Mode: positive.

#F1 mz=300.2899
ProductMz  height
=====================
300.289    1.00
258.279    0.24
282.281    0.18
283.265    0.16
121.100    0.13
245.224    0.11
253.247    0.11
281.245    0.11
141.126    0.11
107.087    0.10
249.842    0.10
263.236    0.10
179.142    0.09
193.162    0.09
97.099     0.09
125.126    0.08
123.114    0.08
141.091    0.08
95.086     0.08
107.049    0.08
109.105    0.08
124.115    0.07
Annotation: Composition C18H38NO2+; not identified further. Elutes at 404 s.

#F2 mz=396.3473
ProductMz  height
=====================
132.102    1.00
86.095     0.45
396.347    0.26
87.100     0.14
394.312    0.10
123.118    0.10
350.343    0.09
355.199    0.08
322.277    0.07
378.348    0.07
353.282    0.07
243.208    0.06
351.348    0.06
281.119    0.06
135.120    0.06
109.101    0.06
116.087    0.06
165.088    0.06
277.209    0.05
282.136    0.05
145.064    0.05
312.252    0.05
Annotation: Composition C24H46NO3+; not identified further. Elutes at 393 s.

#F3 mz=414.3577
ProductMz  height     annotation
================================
396.347    1.00       C24H46NO3+ loss of H2O
132.102    0.73       C6H14NO2+
86.095     0.33       C5H12N+
397.350    0.19
378.330    0.04
398.348    0.04
133.105    0.04
350.338    0.03
379.338    0.03
351.342    0.03
121.066    0.03
397.295    0.03
95.076     0.02
Annotation: Tentative composition C24H48NO4+. Another ion of the same compound would help confirm this. Estimated probability 0.82. Elutes at 393 s.

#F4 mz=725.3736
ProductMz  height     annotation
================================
725.372    1.00       C35H58NaO14+ (precursor)
665.350    0.30
723.392    0.17
605.340    0.11
666.349    0.11
485.288    0.07       C27H42NaO6+
545.308    0.07       C29H46NaO8+
606.337    0.06
663.373    0.05
283.245    0.05
721.472    0.05
425.266    0.04       C25H38NaO4+
133.086    0.04       C6H13O3+
722.470    0.04
157.101    0.04       C12H13+
543.347    0.04       C27H52NaO9+
87.044     0.03       C4H7O2+
119.084    0.03
143.086    0.03
667.367    0.03
188.105    0.03
426.267    0.03
Annotation: Tentative composition C35H58NaO14+. This scan alone may not settle the call. Estimated probability 0.82. Elutes at 394 s.

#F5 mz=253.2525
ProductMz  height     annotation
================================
253.252    1.00       C17H33O+ (precursor)
141.127    0.71       C9H17O+
235.244    0.15
109.101    0.11       C8H13+
95.085     0.10       C7H11+
81.069     0.09       C6H9+
142.130    0.08
83.084     0.08       C6H11+
123.116    0.08       C9H15+
169.159    0.04       C11H21O+ loss of C6H12
85.100     0.03       C6H13+
236.250    0.03
141.056    0.03
85.065     0.03       C5H9O+
96.092     0.03
97.106     0.02
140.992    0.02
98.102     0.02
84.088     0.02
183.173    0.02
119.085    0.02
110.107    0.02
Annotation: Likely formula C17H32O ([M+H]+, ion C17H33O+). Estimated probability 0.87. Elutes at 397 s.

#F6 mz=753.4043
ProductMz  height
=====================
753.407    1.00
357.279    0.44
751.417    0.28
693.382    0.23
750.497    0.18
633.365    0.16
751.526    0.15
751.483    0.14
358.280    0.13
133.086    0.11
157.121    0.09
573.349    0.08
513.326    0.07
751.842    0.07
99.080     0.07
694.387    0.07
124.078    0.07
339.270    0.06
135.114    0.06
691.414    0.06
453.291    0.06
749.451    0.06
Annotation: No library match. No formula scored well. Precursor loses C2H4O2 to 693.382. Small ions: 133.086 C6H13O3+. Possible markers: 133.086 (polyethylene glycol unit). Elutes at 403 s.

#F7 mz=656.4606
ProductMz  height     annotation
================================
227.201    1.00       C14H27O2+
656.460    0.46       C32H66NO12+ (precursor)
87.042     0.16
228.204    0.12
653.382    0.10
133.086    0.09       C6H13O3+
654.398    0.08
89.059     0.06       C4H9O2+
357.280    0.04
177.111    0.04       C8H17O4+
533.335    0.04
221.138    0.04
654.085    0.04
652.898    0.04
119.085    0.03
80.055     0.03
596.036    0.03
407.204    0.03
153.085    0.03
135.118    0.03
226.918    0.03
653.767    0.03
Annotation: Tentatively CCCCCCCCCCCC(=O)OCCOCCOCCOCCOCCOCCOCCOCCOCCOC(C)=O or a related isomer (C32H62O12, [M+NH4]+). This scan alone may not settle the call. Estimated probability 0.58. Elutes at 404 s.
Ranked candidates for C32H62O12 [M+NH4]+: CCCCCCCCCCCC(=O)OCCOCCOCCOCCOCCOCCOCCOCCOCCOC(C)=O (0.58) | none of these (0.42)

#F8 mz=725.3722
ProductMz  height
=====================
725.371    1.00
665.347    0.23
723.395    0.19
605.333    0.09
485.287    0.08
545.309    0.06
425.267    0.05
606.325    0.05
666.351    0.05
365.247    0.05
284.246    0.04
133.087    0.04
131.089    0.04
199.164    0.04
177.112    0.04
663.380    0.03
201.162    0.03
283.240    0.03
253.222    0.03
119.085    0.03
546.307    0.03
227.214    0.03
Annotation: Tentative composition C35H58NaO14+. This scan alone may not settle the call. Elutes at 395 s.

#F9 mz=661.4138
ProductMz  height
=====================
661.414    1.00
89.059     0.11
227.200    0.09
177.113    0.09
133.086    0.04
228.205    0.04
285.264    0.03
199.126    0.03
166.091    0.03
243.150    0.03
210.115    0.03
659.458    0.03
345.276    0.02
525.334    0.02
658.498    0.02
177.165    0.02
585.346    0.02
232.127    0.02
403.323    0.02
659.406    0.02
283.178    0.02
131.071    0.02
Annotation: Tentative composition C34H61O12+. This scan alone may not settle the call. Elutes at 405 s.

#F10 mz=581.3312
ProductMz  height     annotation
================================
227.200    1.00       C14H27O2+
581.330    0.92       C29H50NaO10+ (precursor)
521.310    0.37       C29H45O8+ loss of H5NaO2
579.350    0.29
461.285    0.27       C25H42NaO6+
228.205    0.21
133.086    0.18       C6H13O3+
401.269    0.13
522.314    0.11
177.112    0.09       C8H17O4+
259.239    0.08
402.264    0.07
462.284    0.06
325.275    0.06
89.057     0.06
521.367    0.05
519.329    0.05       C28H48NaO7+ loss of CH2O3
255.232    0.05       C16H31O2+
81.070     0.04       C6H9+
190.119    0.04
232.128    0.04
221.138    0.04
Annotation: Tentative composition C29H50NaO10+. This scan alone may not settle the call. Estimated probability 0.62. Elutes at 402 s.

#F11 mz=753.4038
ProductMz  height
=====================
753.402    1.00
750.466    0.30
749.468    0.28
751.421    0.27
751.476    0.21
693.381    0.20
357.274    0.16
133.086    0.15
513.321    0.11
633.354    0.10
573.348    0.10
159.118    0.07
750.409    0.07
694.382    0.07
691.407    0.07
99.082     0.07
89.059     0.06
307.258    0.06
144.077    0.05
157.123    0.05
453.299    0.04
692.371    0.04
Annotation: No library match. No formula scored well. Precursor loses C2H4O2 to 693.381. Small ions: 133.086 C6H13O3+, 89.059 C4H9O2+. Possible markers: 133.086 (polyethylene glycol unit), 89.059 (polyethylene glycol unit). Elutes at 402 s.

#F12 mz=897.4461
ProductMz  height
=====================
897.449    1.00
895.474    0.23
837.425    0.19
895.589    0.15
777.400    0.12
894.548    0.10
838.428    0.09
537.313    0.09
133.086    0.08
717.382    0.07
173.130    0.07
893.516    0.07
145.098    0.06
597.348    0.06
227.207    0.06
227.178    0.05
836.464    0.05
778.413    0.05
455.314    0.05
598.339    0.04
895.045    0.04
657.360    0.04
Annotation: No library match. No formula scored well. Precursor loses C2H4O2 to 837.425, C6H12O6 to 717.382. Small ions: 133.086 C6H13O3+. Possible markers: 133.086 (polyethylene glycol unit). Elutes at 404 s.

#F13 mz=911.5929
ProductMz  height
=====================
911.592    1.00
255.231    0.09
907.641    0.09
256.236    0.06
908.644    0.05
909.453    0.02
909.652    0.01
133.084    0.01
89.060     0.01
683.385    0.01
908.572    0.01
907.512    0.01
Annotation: Likely CCCCCCCCCCCCCC(=O)OCCOCCOCCOCCOCCOCCOCCOCCOCCOCCOCCOCCOCCOCCOCCO or a close isomer (C44H88O17, [M+Na]+). Elutes at 407 s.

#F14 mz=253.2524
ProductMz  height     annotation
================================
253.252    1.00       C17H33O+ (precursor)
141.127    0.63       C9H17O+
81.069     0.19       C6H9+
95.086     0.16       C7H11+
123.117    0.14
109.100    0.14       C8H13+
97.102     0.10       C7H13+
235.244    0.10
142.132    0.09
137.132    0.06       C10H17+
169.159    0.05       C11H21O+ loss of C6H12
82.071     0.04
83.085     0.04       C6H11+
111.110    0.04
110.097    0.03
197.197    0.03
184.173    0.02
85.064     0.02
109.028    0.02
124.120    0.02
181.199    0.02
97.084     0.02
Annotation: Likely formula C17H32O ([M+H]+, ion C17H33O+). This scan alone may not settle the call. Estimated probability 0.83. Elutes at 399 s.
Ranked candidates for C17H32O [M+H]+: heptadec-16-en-7-one, C=CCCCCCCCCC(=O)CCCCCC (0.13) | Siphonarienone, CCCC(C)CC(C)CC(C)C=C(C)C(=O)CC (0.11) | heptadec-6-en-2-one, CCCCCCCCCCC=CCCCC(C)=O (0.04) | 1,16-Heptadecadien-3-one, C=CCCCCCCCCCCCCC(=O)CC (0.04) | none of these (0.68)

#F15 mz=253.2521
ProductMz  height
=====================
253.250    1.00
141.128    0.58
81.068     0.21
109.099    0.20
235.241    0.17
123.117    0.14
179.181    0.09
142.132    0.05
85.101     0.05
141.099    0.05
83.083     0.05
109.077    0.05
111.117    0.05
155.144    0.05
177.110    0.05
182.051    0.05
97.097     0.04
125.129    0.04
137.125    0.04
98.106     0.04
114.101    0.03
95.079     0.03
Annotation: Tentative composition C17H33O+. This scan alone may not settle the call. Elutes at 400 s.

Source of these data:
Organism or sample type: Homo sapiens
Acquired on: maXis impact HD
Sample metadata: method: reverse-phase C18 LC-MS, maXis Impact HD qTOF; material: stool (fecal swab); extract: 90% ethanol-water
Title: American Gut Phase 1 - Metabolomics
